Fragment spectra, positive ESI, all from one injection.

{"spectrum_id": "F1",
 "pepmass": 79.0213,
 "peaks": {"61.0108": [22, "C2H5S+ (loss of H2O)"], "62.0186": 5, "63.9979": 63, "79.0212": [100, "C2H7OS+ precursor"]}}
-> [M+H]+ of C2H6OS: Dimethyl sulfoxide, C[S+](C)[O-]. (p = 0.90). Retention time: 20.5 min.
Structure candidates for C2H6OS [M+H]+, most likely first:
Dimethyl sulfoxide, C[S+](C)[O-]: 90%
none of these: 10%

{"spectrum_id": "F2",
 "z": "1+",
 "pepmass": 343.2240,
 "peaks": {"62.9820": 3, "95.0855": [2, "C7H11+"], "107.0856": [2, "C8H11+"], "109.1013": [2, "C8H13+"], "121.1013": [1, "C9H13+"], "123.1173": [2, "C9H15+"], "133.1012": [2, "C10H13+"], "173.1328": [3, "C13H17+"], "194.9204": 2, "240.2328": 6, "271.1520": 2, "271.1877": 2, "311.1634": 2, "311.1993": [3, "C19H28NaO2+ (loss of CH4O)"], "318.3380": 2, "325.2141": [15, "C20H30NaO2+ (loss of H2O)"], "329.2111": 2, "343.2245": [100, "C20H32NaO3+ precursor"]}}
-> Best ion formula, uncertain: C20H32NaO3+. (p = 0.74). Retention time: 20.3 min.
Structure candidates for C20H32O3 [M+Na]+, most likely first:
C=CC(C)(O)CCC1C(=C)CCC2C(C)(C(=O)O)CCCC12C: 16%
13-Hydroxy-1(10),14-ent-halimadien-18-oic acid, C=CC(C)(O)CCC1(C)C2=CCCC(C)(C(=O)O)C2CCC1C: 13%
none of these: 71%

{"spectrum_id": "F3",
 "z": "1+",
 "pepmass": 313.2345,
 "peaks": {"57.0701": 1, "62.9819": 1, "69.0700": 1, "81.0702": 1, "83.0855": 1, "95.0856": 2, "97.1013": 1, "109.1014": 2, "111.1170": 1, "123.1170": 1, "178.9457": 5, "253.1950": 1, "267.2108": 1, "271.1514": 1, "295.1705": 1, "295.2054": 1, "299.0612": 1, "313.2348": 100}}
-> Small ions: 111.1170 C8H15+, 109.1014 C8H13+, 97.1013 C7H13+, 95.0856 C7H11+, 83.0855 C6H11+, 81.0702 C6H9+, 69.0700 C5H9+, 57.0701 C4H9+. Formula: undetermined. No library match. Retention time: 20.2 min.

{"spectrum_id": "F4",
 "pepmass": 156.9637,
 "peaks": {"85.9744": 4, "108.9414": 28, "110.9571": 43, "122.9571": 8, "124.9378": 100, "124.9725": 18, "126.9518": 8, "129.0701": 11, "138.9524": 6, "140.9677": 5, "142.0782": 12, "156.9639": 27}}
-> Reads as inorganic or metal-containing ion. (p = 0.80). Retention time: 20.6 min.

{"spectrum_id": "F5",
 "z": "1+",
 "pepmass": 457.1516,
 "peaks": {"183.0628": [1, "C7H12NaO4+"], "345.0266": [2, "C12H10N4NaO5S+"], "399.3078": 1, "425.2651": 1, "457.1525": [100, "C20H26N4NaO5S+ precursor"]}}
-> Best ion formula, uncertain: C20H26N4NaO5S+. (p = 0.54). Retention time: 20.5 min.
Structure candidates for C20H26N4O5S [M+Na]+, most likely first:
Niperotidine, CN(C)Cc1ccc(CSCCNC(=C[N+](=O)[O-])NCc2ccc3c(c2)OCO3)o1: 30%
none of these: 70%

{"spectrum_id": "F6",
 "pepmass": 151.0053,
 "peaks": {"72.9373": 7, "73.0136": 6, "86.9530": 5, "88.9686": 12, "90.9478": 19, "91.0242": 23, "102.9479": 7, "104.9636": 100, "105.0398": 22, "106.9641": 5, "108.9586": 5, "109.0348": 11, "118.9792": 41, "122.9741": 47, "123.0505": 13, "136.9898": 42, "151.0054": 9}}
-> Likely iron adduct ion: FeC3H11O3+. (p = 0.97). Retention time: 20.5 min.

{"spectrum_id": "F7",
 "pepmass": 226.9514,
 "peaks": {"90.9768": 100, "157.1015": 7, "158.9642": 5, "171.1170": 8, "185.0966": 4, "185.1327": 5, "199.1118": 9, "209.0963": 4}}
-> Likely salt cluster ion: C3HO4F3Na3+. (p = 0.97). Retention time: 20.5 min.

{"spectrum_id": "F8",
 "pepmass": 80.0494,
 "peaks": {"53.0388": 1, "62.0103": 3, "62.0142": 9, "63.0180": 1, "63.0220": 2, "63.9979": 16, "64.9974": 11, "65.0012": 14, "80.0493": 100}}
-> Best ion formula, uncertain: C5H6N+. Retention time: 20.2 min.

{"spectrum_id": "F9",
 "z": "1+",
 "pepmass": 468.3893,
 "peaks": {"57.0702": [13, "C4H9+"], "59.0494": [6, "C3H7O+"], "71.0857": [16, "C5H11+"], "85.1013": [15, "C6H13+"], "89.0599": 100, "133.0861": 64, "177.1124": 14, "195.1228": [5, "C8H19O5+"], "283.1754": [6, "C12H27O7+"]}}
-> [M+NH4]+ of C24H50O7; a weak lead is Hexaethylene glycol monododecyl ether, CCCCCCCCCCCCOCCOCCOCCOCCOCCOCCO or something close to it. Likely class: Organooxygen compounds. (p = 0.56). Retention time: 20.5 min.
Structure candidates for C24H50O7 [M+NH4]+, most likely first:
Hexaethylene glycol monododecyl ether, CCCCCCCCCCCCOCCOCCOCCOCCOCCOCCO: 56%
none of these: 44%

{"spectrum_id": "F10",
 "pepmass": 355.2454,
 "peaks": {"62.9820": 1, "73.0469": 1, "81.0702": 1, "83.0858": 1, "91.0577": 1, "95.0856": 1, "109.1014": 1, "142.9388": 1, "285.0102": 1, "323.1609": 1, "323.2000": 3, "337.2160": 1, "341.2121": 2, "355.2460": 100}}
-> Small ions: 109.1014 C8H13+, 95.0856 C7H11+, 83.0858 C6H11+, 81.0702 C6H9+. Formula: undetermined. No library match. Retention time: 20.3 min.

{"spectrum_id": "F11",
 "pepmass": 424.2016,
 "peaks": {"57.0702": [11, "C4H9+"], "89.0599": 76, "133.0861": 24, "217.0186": [7, "C10H11Cl2O+"], "301.1122": 100, "345.1395": [5, "C18H27Cl2O2+ (loss of C2H9NO2)"]}}
-> Likely formula C20H32Cl2O4 ([M+NH4]+, ion C20H36Cl2NO4+). (p = 0.78). Retention time: 20.3 min.
Structure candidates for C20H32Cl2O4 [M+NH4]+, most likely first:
CC(C)(C)CC(C)(C)c1cc(Cl)c(OCCOCCOCCO)c(Cl)c1 (in silico): 15%
CCCCCCCCc1cc(Cl)c(OCCOCCOCCO)c(Cl)c1 (in silico): 3%
none of these: 82%

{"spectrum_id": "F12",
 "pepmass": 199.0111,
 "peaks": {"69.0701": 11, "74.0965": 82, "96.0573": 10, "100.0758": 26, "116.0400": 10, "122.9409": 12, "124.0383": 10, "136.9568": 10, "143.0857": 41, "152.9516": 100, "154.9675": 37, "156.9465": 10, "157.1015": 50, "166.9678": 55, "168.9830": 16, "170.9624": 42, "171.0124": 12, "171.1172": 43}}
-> Likely nickel adduct ion: NiC4H13O5+. A better scan would help confirm this. (p = 0.71). Retention time: 20.5 min.

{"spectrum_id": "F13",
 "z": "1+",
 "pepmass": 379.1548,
 "peaks": {"195.1359": [6, "C10H20NaO2+"], "281.1877": [5, "C18H26NaO+ (loss of H2O4S)"], "333.1490": [4, "C17H26NaO3S+ (loss of CH2O2)"], "361.1446": [100, "C18H26NaO4S+ (loss of H2O)"], "379.1529": [12, "C18H28NaO5S+ precursor"]}}
-> Best ion formula, uncertain: C18H28NaO5S+. (p = 0.71). Retention time: 20.4 min.

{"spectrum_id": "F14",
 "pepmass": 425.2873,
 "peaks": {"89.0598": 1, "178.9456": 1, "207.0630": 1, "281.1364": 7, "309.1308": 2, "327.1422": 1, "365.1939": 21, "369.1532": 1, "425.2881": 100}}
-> Best ion formula, uncertain: C22H42NaO6+. Another ion of the same compound would help confirm this. Retention time: 20.6 min.

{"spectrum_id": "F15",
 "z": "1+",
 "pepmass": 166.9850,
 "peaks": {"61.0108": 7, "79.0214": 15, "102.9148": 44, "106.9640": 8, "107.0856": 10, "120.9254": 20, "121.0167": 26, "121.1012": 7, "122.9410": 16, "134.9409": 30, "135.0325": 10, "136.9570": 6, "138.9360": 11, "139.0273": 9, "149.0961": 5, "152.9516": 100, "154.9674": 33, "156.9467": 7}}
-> Reads as inorganic or metal-containing ion. (p = 0.80). Retention time: 20.6 min.

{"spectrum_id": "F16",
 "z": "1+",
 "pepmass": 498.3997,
 "peaks": {"57.0702": [24, "C4H9+"], "59.0494": [6, "C3H7O+"], "71.0857": [26, "C5H11+"], "85.1014": [27, "C6H13+"], "89.0599": [100, "C4H9O2+"], "133.0862": [60, "C6H13O3+"], "177.1125": [10, "C8H17O4+"]}}
-> [M+NH4]+ of C25H52O8; a weak lead is CCCCCCCCCCCOCCOCCOCCOCCOCCOCCOCCO or something close to it. Likely class: Organooxygen compounds. (p = 0.52). Retention time: 20.2 min.
Structure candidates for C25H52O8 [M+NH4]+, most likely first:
CCCCCCCCCCOCC(C)OCCOCCOCCOCCOCCOCCO: 30%
CCCCCCCCCCCOCCOCCOCCOCCOCCOCCOCCO: 12%
none of these: 58%

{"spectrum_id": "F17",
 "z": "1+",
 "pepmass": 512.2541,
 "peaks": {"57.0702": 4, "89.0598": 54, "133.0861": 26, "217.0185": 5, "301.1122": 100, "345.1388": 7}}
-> Small ions: 133.0861 C6H13O3+, 89.0598 C4H9O2+. Formula: undetermined. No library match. Retention time: 20.3 min.

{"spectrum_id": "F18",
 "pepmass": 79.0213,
 "peaks": {"61.0109": [22, "C2H5S+ (loss of H2O)"], "62.0187": 6, "63.9979": 65, "79.0213": [100, "C2H7OS+ precursor"]}}
-> [M+H]+ of C2H6OS: Dimethyl sulfoxide, C[S+](C)[O-]. (p = 0.90). Retention time: 20.2 min.
Structure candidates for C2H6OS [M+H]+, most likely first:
Dimethyl sulfoxide, C[S+](C)[O-]: 90%
none of these: 10%

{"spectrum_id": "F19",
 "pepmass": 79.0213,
 "peaks": {"61.0109": [23, "C2H5S+ (loss of H2O)"], "62.0187": 6, "63.9979": 66, "79.0213": [100, "C2H7OS+ precursor"]}}
-> [M+H]+ of C2H6OS: Dimethyl sulfoxide, C[S+](C)[O-]. (p = 0.90). Retention time: 20.4 min.
Structure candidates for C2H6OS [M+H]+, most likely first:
Dimethyl sulfoxide, C[S+](C)[O-]: 90%
none of these: 10%

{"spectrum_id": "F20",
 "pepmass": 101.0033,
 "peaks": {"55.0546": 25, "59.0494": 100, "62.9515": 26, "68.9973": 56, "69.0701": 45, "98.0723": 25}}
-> Ion formula C2H6NaOS+; adduct and structure open. Another ion of the same compound would help confirm this. Retention time: 20.4 min.

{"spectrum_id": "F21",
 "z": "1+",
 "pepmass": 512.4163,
 "peaks": {"57.0701": [9, "C4H9+"], "59.0494": [6, "C3H7O+"], "71.0856": [13, "C5H11+"], "85.1013": [14, "C6H13+"], "89.0599": [100, "C4H9O2+"], "133.0861": [70, "C6H13O3+"], "177.1125": [13, "C8H17O4+"]}}
-> [M+NH4]+ of C26H54O8; a weak lead is Dodecylheptaglycol, CCCCCCCCCCCCOCCOCCOCCOCCOCCOCCOCCO or something close to it. Likely class: Organooxygen compounds. (p = 0.52). Retention time: 20.5 min.
Structure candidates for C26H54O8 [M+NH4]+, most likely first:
Dodecylheptaglycol, CCCCCCCCCCCCOCCOCCOCCOCCOCCOCCOCCO: 52%
none of these: 48%

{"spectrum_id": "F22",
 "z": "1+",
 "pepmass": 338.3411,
 "peaks": {"57.0702": [66, "C4H9+"], "69.0701": [70, "C5H9+"], "71.0857": [52, "C5H11+"], "81.0701": [51, "C6H9+"], "83.0857": [87, "C6H11+"], "85.1014": [30, "C6H13+"], "95.0857": [58, "C7H11+"], "97.1014": [100, "C7H13+"], "100.0759": [26, "C5H10NO+"], "109.1014": [44, "C8H13+"], "111.1170": [55, "C8H15+"], "114.0917": [39, "C6H12NO+"], "121.1013": [41, "C9H13+"], "135.1170": [51, "C10H15+"], "149.1326": [37, "C11H17+"], "303.3047": [31, "C22H39+ (loss of H2O + NH3)"], "321.3160": [30, "C22H41O+ (loss of NH3)"], "338.3420": [54, "C22H44NO+ precursor"]}}
-> Likely formula C22H43NO ([M+H]+, ion C22H44NO+). (p = 0.95). Retention time: 20.3 min.

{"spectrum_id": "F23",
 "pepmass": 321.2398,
 "peaks": {"57.0702": [7, "C4H9+"], "62.9820": 8, "67.0543": [8, "C5H7+"], "69.0700": [15, "C5H9+"], "81.0700": [19, "C6H9+"], "83.0856": [16, "C6H11+"], "95.0856": [27, "C7H11+"], "97.1013": [21, "C7H13+"], "109.1012": [21, "C8H13+"], "121.1013": [9, "C9H13+"], "123.1168": [10, "C9H15+"], "125.0958": [7, "C8H13O+"], "135.1170": [11, "C10H15+"], "147.1170": [7, "C11H15+"], "271.2426": 8, "303.1764": 11, "303.3045": 8, "321.2409": [100, "C18H34NaO3+ precursor"]}}
-> Best ion formula, uncertain: C18H34NaO3+. (p = 0.50). Retention time: 20.6 min.

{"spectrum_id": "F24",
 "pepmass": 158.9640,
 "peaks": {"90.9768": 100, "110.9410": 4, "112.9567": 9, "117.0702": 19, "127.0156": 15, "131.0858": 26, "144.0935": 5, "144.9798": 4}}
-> Reads as inorganic or metal-containing ion. (p = 0.80). Retention time: 20.4 min.

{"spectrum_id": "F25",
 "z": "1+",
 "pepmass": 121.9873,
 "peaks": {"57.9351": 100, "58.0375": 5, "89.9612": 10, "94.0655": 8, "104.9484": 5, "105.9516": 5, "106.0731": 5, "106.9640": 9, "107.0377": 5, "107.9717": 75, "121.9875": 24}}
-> Reads as inorganic or metal-containing ion. (p = 0.80). Retention time: 20.3 min.

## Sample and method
Acquired on: Q Exactive HF
Preparation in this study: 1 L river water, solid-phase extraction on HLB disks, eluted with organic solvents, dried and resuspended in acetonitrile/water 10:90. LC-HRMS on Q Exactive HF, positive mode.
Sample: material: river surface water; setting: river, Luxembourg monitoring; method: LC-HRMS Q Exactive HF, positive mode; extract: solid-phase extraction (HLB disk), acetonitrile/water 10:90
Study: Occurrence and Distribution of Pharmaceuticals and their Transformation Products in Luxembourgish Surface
